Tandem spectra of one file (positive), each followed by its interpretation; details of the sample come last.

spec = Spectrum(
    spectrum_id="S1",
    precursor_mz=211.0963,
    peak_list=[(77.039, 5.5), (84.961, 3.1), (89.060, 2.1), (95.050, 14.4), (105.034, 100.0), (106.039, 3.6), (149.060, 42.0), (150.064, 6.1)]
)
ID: [M+H]+ of C11H14O4, probably 2-(2-Hydroxyethoxy)ethyl benzoate, O=C(OCCOCCO)c1ccccc1. Class: Benzene and substituted derivatives. (p = 0.75). RT 0.6 min.
Possible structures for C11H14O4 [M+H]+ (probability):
- 2-(2-Hydroxyethoxy)ethyl benzoate, O=C(OCCOCCO)c1ccccc1 (75%)
- something else (25%)
Assigned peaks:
- 77.039 = C6H5+ phenyl
- 95.050 = C6H7O+
- 105.034 = C7H5O+ benzoyl
- 149.060 = C9H9O2+

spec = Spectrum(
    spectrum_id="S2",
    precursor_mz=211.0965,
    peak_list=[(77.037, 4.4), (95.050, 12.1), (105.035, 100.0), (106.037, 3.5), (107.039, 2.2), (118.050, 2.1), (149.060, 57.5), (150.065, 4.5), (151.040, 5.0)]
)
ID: [M+H]+ of C11H14O4, probably 2-(2-Hydroxyethoxy)ethyl benzoate, O=C(OCCOCCO)c1ccccc1. (p = 0.75). RT 0.9 min.
Possible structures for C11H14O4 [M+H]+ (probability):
- 2-(2-Hydroxyethoxy)ethyl benzoate, O=C(OCCOCCO)c1ccccc1 (75%)
- something else (25%)
Assigned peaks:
- 77.037 = C6H5+ phenyl
- 95.050 = C6H7O+
- 105.035 = C7H5O+ benzoyl
- 149.060 = C9H9O2+
- 151.040 = C8H7O3+

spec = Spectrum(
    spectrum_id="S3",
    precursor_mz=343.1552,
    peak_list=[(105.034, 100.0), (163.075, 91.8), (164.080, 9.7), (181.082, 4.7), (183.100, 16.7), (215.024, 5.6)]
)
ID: Tentatively Di(propylene glycol) dibenzoate, CC(COCC(C)OC(=O)c1ccccc1)OC(=O)c1ccccc1 (C20H22O5, [M+H]+). Class: Benzene and substituted derivatives. (p = 0.60). RT 1.1 min.
Possible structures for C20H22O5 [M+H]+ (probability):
- Di(propylene glycol) dibenzoate, CC(COCC(C)OC(=O)c1ccccc1)OC(=O)c1ccccc1 (60%)
- 2-(2-benzoyloxypropoxy)propyl benzoate, CC(COC(=O)c1ccccc1)OCC(C)OC(=O)c1ccccc1 (11%)
- 3-(3-benzoyloxypropoxy)propyl benzoate, O=C(OCCCOCCCOC(=O)c1ccccc1)c1ccccc1 (10%)
- 2-(1-benzoyloxypropan-2-yloxy)propyl benzoate, CC(COC(=O)c1ccccc1)OC(C)COC(=O)c1ccccc1 (9%)
- something else (10%)
Assigned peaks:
- 105.034 = C7H5O+
- 163.075 = C10H11O2+
- 183.100 = C10H15O3+

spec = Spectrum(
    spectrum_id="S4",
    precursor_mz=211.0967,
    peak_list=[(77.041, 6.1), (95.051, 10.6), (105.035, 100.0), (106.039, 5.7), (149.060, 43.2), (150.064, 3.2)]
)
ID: [M+H]+ of C11H14O4, probably 2-(2-Hydroxyethoxy)ethyl benzoate, O=C(OCCOCCO)c1ccccc1. Class: Benzene and substituted derivatives. (p = 0.75). RT 1.9 min.
Possible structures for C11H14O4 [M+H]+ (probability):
- 2-(2-Hydroxyethoxy)ethyl benzoate, O=C(OCCOCCO)c1ccccc1 (75%)
- something else (25%)
Assigned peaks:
- 105.035 = C7H5O+ benzoyl
- 149.060 = C9H9O2+

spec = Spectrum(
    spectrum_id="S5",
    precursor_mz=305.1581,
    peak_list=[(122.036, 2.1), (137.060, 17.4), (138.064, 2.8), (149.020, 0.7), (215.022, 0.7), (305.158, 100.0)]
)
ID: [M+Na]+ of C12H26O7, probably Hexaethylene glycol, OCCOCCOCCOCCOCCOCCO. Another ion of the same compound would help confirm this. (p = 0.75). RT 2.0 min.
Assigned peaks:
- 137.060 = C8H9O2+
- 305.158 = C12H26NaO7+ (precursor)

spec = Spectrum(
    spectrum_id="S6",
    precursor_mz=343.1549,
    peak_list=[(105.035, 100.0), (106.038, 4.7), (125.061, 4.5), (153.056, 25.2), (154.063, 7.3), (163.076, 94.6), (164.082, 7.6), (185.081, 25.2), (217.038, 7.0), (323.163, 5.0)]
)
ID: Tentatively Di(propylene glycol) dibenzoate, CC(COCC(C)OC(=O)c1ccccc1)OC(=O)c1ccccc1 (C20H22O5, [M+H]+). Class: Benzene and substituted derivatives. (p = 0.59). RT 2.2 min.
Possible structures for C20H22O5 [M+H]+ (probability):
- Di(propylene glycol) dibenzoate, CC(COCC(C)OC(=O)c1ccccc1)OC(=O)c1ccccc1 (59%)
- 2-(2-benzoyloxypropoxy)propyl benzoate, CC(COC(=O)c1ccccc1)OCC(C)OC(=O)c1ccccc1 (11%)
- 3-(3-benzoyloxypropoxy)propyl benzoate, O=C(OCCCOCCCOC(=O)c1ccccc1)c1ccccc1 (10%)
- 2-(1-benzoyloxypropan-2-yloxy)propyl benzoate, CC(COC(=O)c1ccccc1)OC(C)COC(=O)c1ccccc1 (9%)
- something else (11%)
Assigned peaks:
- 105.035 = C7H5O+
- 125.061 = C7H9O2+
- 153.056 = C8H9O3+
- 163.076 = C10H11O2+
- 185.081 = C9H13O4+

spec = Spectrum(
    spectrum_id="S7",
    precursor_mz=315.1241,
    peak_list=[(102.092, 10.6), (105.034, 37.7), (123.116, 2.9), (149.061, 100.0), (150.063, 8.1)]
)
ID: [M+H]+ of C18H18O5; probably Diethylene glycol dibenzoate, O=C(OCCOCCOC(=O)c1ccccc1)c1ccccc1 or a near isomer. (p = 0.89). RT 2.3 min.
Possible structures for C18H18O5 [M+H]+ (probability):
- Diethylene glycol dibenzoate, O=C(OCCOCCOC(=O)c1ccccc1)c1ccccc1 (48%)
- something else (52%)
Assigned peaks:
- 105.034 = C7H5O+
- 149.061 = C9H9O2+

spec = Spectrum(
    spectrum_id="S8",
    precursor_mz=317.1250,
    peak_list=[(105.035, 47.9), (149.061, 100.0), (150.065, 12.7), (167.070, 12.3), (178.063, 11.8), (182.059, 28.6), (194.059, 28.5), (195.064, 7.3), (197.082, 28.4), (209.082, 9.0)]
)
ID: C14H21O8+; most likely C14H20O8 as [M+H]+. No structure assigned. A better scan would help confirm this. (p = 0.77). RT 2.5 min.
Assigned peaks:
- 105.035 = C7H5O+
- 149.061 = C9H9O2+
- 167.070 = C9H11O3+
- 197.082 = C10H13O4+
- 209.082 = C11H13O4+

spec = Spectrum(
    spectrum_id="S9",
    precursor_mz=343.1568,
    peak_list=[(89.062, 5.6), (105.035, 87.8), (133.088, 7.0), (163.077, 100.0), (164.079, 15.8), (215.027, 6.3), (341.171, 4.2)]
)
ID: Tentatively Di(propylene glycol) dibenzoate, CC(COCC(C)OC(=O)c1ccccc1)OC(=O)c1ccccc1 (C20H22O5, [M+H]+). (p = 0.60). RT 2.7 min.
Possible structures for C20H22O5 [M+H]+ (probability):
- Di(propylene glycol) dibenzoate, CC(COCC(C)OC(=O)c1ccccc1)OC(=O)c1ccccc1 (60%)
- 2-(2-benzoyloxypropoxy)propyl benzoate, CC(COC(=O)c1ccccc1)OCC(C)OC(=O)c1ccccc1 (11%)
- 3-(3-benzoyloxypropoxy)propyl benzoate, O=C(OCCCOCCCOC(=O)c1ccccc1)c1ccccc1 (10%)
- 2-(1-benzoyloxypropan-2-yloxy)propyl benzoate, CC(COC(=O)c1ccccc1)OC(C)COC(=O)c1ccccc1 (9%)
- something else (10%)
Assigned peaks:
- 105.035 = C7H5O+
- 163.077 = C10H11O2+

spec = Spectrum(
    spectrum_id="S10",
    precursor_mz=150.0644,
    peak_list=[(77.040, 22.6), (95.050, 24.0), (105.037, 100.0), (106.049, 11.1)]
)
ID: Ion formula probably C9H9O2+. The selected precursor is its M+1 isotope peak. RT 2.8 min.

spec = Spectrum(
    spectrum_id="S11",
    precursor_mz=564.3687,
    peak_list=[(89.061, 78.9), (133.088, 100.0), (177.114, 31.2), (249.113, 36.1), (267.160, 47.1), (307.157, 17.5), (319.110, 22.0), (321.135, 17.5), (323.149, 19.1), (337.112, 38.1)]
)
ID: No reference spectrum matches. No confident formula. Small ions: 89.061 C4H9O2+. RT 3.3 min.

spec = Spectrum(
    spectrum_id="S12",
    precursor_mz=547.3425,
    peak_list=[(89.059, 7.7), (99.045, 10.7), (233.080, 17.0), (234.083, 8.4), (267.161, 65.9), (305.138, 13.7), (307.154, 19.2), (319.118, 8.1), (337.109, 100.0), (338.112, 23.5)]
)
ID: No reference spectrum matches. Candidate ion formulas, none certain: C27H51N2O7S+ (score 0.12, explains 93%). Small ions: 89.059 C4H9O2+. RT 3.3 min.

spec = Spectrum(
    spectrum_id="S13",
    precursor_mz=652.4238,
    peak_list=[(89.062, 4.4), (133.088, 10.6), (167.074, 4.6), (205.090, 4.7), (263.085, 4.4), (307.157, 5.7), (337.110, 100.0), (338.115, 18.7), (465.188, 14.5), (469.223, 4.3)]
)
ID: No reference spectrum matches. Candidate ion formulas, none certain: C39H58NO7+ (score 0.09, explains 89%). RT 3.5 min.

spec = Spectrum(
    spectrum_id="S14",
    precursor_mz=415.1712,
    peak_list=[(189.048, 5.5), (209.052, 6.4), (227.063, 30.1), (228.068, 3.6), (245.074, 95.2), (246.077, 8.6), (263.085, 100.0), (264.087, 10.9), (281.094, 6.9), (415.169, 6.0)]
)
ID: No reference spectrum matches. Candidate ion formulas, none certain: C22H27N2O4S+ (score 0.13, explains 100%). RT 3.5 min.

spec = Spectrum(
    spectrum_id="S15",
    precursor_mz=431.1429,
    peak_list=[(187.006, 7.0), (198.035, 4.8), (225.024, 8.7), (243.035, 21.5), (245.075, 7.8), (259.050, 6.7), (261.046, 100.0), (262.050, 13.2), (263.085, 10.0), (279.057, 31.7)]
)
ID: Reads as metal adduct ion. (p = 0.59). RT 3.5 min.

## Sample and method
Species: Homo sapiens
MS platform: maXis
Preparation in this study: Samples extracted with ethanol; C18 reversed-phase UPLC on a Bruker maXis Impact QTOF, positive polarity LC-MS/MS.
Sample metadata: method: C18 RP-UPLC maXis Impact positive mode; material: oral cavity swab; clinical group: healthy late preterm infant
